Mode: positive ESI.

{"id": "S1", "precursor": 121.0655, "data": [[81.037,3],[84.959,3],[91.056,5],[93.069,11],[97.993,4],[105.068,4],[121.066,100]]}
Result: Best ion formula, uncertain: C8H9O+. RT = 0.6 min

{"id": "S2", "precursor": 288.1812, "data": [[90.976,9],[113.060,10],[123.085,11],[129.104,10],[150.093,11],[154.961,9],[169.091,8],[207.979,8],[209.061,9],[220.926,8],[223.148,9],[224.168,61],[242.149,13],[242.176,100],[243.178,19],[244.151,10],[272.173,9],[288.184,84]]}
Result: Precursor loses CH2O2 to 242.176. Fragments with one fitting formula: 113.060 C6H9O2+. RT = 2.6 min

{"id": "S3", "precursor": 232.1555, "data": [[100.087,6],[139.051,9],[161.065,11],[168.948,9],[171.218,5],[173.032,13],[195.055,9],[196.131,16],[198.145,7],[203.004,5],[203.872,5],[214.145,100,"C11H20NO3+ loss of H2O"],[215.118,9],[230.192,8],[232.155,19,"C11H22NO4+ precursor"]]}
Result: Best ion formula, uncertain: C11H22NO4+. Estimated probability 0.55. RT = 2.8 min

{"id": "S4", "precursor": 230.1757, "data": [[95.083,3],[126.159,3],[154.993,2],[166.158,13],[168.049,2],[184.170,100,"C11H22NO+ loss of CH2O2"],[185.174,12],[230.175,57,"C12H24NO3+ precursor"]]}
Result: Likely formula C12H23NO3 ([M+H]+, ion C12H24NO3+). This scan alone may not settle the call. Estimated probability 0.71. RT = 2.9 min

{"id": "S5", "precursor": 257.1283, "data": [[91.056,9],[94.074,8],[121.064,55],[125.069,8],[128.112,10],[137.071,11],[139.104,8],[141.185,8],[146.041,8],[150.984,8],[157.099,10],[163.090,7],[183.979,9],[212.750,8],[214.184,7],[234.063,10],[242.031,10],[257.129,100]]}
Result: Best ion formula, uncertain: C15H17N2O2+. RT = 3.0 min

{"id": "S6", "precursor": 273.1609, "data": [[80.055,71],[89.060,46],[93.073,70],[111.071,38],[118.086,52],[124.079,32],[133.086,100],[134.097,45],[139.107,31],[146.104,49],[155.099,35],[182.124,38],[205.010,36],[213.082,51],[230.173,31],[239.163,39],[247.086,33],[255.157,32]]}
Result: Fragments with one fitting formula: 134.097 C9H12N+, 89.060 C4H9O2+. RT = 3.1 min

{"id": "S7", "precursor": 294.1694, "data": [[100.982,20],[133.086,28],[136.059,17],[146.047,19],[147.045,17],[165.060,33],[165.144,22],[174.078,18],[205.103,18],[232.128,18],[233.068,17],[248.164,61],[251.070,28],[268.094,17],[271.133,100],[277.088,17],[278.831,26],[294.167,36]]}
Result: Precursor loses CH2O2 to 248.164. RT = 3.1 min

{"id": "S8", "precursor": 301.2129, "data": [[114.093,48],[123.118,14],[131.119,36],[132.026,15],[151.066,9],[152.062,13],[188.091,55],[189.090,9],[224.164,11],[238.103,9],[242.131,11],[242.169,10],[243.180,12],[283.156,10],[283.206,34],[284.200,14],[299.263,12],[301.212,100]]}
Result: Best ion formula, uncertain: C15H29N2O4+. RT = 3.1 min

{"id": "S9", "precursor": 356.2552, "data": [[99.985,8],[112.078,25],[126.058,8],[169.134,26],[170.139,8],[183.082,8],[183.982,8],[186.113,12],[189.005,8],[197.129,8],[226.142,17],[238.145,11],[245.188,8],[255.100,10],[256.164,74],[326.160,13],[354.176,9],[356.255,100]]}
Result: Fragments with one fitting formula: 169.134 C9H17N2O+. RT = 3.1 min

{"id": "S10", "precursor": 316.2119, "data": [[89.060,11,"C4H9O2+"],[163.029,5],[166.093,6],[184.136,8],[188.105,10],[207.056,9],[218.100,9],[227.104,6],[233.070,7],[240.115,6],[252.195,17,"C15H26NO2+ loss of CH2O2 + H2O"],[270.207,93,"C15H28NO3+ loss of CH2O2"],[271.210,26],[277.097,10],[293.140,11],[298.195,6],[307.170,9],[316.213,100,"C16H30NO5+ precursor"]]}
Result: Likely formula C16H29NO5 ([M+H]+, ion C16H30NO5+). Class: Carboxylic acids and derivatives. Estimated probability 0.79. RT = 3.2 min

{"id": "S11", "precursor": 288.1812, "data": [[100.077,70,"C5H10NO+"],[102.069,10],[128.071,37,"C6H10NO2+"],[139.111,32],[174.076,100,"C7H12NO4+"],[175.079,21],[176.036,9],[180.175,10,"C12H22N+"],[198.189,10],[225.038,12],[242.174,53,"C13H24NO3+ loss of CH2O2"],[243.177,18],[244.193,32,"C13H26NO3+ loss of CO2"],[245.050,11],[265.175,9],[270.195,11],[281.190,11],[288.181,38,"C14H26NO5+ precursor"]]}
Result: Likely formula C14H25NO5 ([M+H]+, ion C14H26NO5+). Estimated probability 0.80. RT = 3.2 min

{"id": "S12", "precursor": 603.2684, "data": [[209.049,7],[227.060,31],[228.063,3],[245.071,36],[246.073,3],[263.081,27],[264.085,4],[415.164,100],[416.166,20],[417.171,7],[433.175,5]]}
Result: Candidate ion formulas, none certain: C32H40N2NaO8+ 0.12. RT = 3.3 min

{"id": "S13", "precursor": 244.1916, "data": [[81.039,3],[121.103,6],[127.048,3],[135.120,5],[142.123,3],[145.102,5,"C11H13+ loss of C2H13NO3"],[156.088,4],[156.137,5],[163.112,3],[180.178,3],[181.124,8],[191.105,5],[198.187,100,"C12H24NO+ loss of CH2O2"],[199.191,21],[200.188,3],[209.122,7],[227.128,6],[244.190,37,"C13H26NO3+ precursor"]]}
Result: Likely formula C13H25NO3 ([M+H]+, ion C13H26NO3+). This scan alone may not settle the call. Estimated probability 0.75. RT = 3.4 min

{"id": "S14", "precursor": 308.1859, "data": [[93.076,3],[95.089,2],[103.054,2],[121.066,100,"C8H9O+"],[122.068,6],[122.908,2],[136.073,2],[138.093,7],[290.175,50,"C17H24NO3+ loss of H2O"],[291.133,3],[291.173,6],[291.196,4],[292.174,3],[308.187,18,"C17H26NO4+ precursor"]]}
Result: Likely formula C17H25NO4 ([M+H]+, ion C17H26NO4+). This scan alone may not settle the call. Estimated probability 0.87. RT = 3.7 min

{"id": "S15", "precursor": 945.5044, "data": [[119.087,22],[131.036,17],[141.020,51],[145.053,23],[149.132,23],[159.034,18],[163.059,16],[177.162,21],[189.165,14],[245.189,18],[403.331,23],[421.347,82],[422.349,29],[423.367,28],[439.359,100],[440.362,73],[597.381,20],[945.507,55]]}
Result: Best ion formula, uncertain: C47H77O19+. This scan alone may not settle the call. RT = 3.8 min

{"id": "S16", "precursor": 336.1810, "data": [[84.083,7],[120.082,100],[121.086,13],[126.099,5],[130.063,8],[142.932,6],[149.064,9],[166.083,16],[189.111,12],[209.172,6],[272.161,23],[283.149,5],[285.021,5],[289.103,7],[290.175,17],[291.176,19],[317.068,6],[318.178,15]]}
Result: Likely formula C18H25NO5 ([M+H]+, ion C18H26NO5+). RT = 4.0 min

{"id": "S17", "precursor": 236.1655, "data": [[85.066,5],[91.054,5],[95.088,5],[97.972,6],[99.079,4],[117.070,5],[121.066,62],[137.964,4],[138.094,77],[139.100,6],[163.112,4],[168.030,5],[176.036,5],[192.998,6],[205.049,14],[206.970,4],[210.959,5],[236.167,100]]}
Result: Fragments with one fitting formula: 121.066 C8H9O+, 117.070 C9H9+, 91.054 C7H7+. RT = 4.0 min

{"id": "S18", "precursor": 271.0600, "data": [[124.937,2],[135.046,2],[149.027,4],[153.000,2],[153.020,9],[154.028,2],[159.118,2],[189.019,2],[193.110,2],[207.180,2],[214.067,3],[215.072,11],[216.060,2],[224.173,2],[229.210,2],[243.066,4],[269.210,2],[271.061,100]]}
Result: Precursor loses CO to 243.066. RT = 4.1 min

{"id": "S19", "precursor": 446.2919, "data": [[114.094,19],[136.115,11],[141.132,14],[160.096,100,"C7H14NO3+"],[173.114,10],[175.108,10],[177.112,11],[193.122,17,"C12H17O2+"],[211.134,14,"C12H19O3+"],[215.145,14,"C15H19O+"],[236.910,11],[260.188,11,"C13H26NO4+"],[276.198,11,"C17H26NO2+"],[299.083,12],[344.202,12,"C24H26NO+"],[398.170,15],[428.296,28],[444.294,19]]}
Result: Likely formula C26H41NO6 ([M+H-H2O]+, ion C26H40NO5+). This scan alone may not settle the call. Estimated probability 0.72. RT = 4.1 min.
Chance of each structure for C26H41NO6 [M+H-H2O]+: 7-oxo-glycodeoxycholate, CC(CCC(=O)NCC(=O)O)C1CCC2C3C(=O)CC4CC(O)CCC4(C)C3CC(O)C12C (0.42) | something else (0.58)

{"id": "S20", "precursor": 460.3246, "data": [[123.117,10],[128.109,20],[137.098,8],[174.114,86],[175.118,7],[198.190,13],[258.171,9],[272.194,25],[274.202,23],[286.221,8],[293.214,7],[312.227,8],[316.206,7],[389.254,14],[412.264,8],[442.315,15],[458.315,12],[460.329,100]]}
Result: Precursor loses H2O to 442.315. Fragments with one fitting formula: 123.117 C9H15+. RT = 4.2 min

{"id": "S21", "precursor": 957.5035, "data": [[147.070,8],[189.166,12],[373.154,10],[425.351,13],[437.338,17],[438.344,18],[439.358,10,"C30H47O2+"],[455.355,100,"C30H47O3+"],[456.358,36],[457.367,17,"C30H49O3+"],[473.365,25,"C30H49O4+"],[615.388,13,"C36H55O8+"],[631.384,9,"C36H55O9+"],[649.395,25,"C36H57O10+"],[795.455,10,"C42H67O14+"],[811.437,10,"C38H67O18+"],[816.611,9],[908.699,9]]}
Result: Best ion formula, uncertain: C48H77O19+. Estimated probability 0.78. RT = 4.2 min.
Chance of each structure for C48H76O19 [M+H]+: CC1OC(OC2C(OC3C(OC4CCC5(C)C(CCC6(C)C5C(=O)C=C5C7CC(C)(C)CC(O)C7(C)CCC56C)C4(C)CO)OC(C(=O)O)C(O)C3O)OC(CO)C(O)C2O)C(O)C(O)C1O (0.07) | CC1OC(OC2C(OC3C(OC4CCC5(C)C(CCC6(C)C5CC=C5C7CC(C)(C)CC(O)C7(C)C(=O)CC56CO)C4(C)C)OC(C(=O)O)C(O)C3O)OC(CO)C(O)C2O)C(O)C(O)C1O (0.04) | something else (0.89)

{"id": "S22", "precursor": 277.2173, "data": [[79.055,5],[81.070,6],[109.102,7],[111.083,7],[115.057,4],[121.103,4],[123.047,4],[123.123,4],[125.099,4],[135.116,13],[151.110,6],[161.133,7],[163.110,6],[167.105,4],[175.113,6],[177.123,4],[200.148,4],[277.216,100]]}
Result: Fragments with one fitting formula: 161.133 C12H17+, 109.102 C8H13+, 81.070 C6H9+, 79.055 C6H7+. RT = 4.3 min

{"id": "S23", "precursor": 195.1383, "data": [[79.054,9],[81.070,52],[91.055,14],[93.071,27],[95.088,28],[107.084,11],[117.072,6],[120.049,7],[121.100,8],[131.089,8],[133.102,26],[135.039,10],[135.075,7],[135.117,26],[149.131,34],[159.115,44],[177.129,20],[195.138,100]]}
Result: The ion is C12H19O2+. RT = 4.3 min

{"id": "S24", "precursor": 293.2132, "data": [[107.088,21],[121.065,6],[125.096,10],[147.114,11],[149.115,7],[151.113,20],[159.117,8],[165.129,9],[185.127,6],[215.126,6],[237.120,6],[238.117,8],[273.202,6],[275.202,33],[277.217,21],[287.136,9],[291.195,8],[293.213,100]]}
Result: Best ion formula, uncertain: C18H29O3+. This scan alone may not settle the call. RT = 4.6 min

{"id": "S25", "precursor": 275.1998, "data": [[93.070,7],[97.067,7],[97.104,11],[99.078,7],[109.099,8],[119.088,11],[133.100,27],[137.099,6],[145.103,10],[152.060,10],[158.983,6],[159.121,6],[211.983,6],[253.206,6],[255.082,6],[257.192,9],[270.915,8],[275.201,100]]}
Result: Fragments with one fitting formula: 93.070 C7H9+. RT = 4.6 min

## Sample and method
Species: Homo sapiens
Mass spectrometer: maXis
Study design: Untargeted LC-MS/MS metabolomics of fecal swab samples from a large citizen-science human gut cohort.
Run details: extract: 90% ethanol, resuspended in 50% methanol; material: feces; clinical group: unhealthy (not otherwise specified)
Title: AmericanGut3K dataset
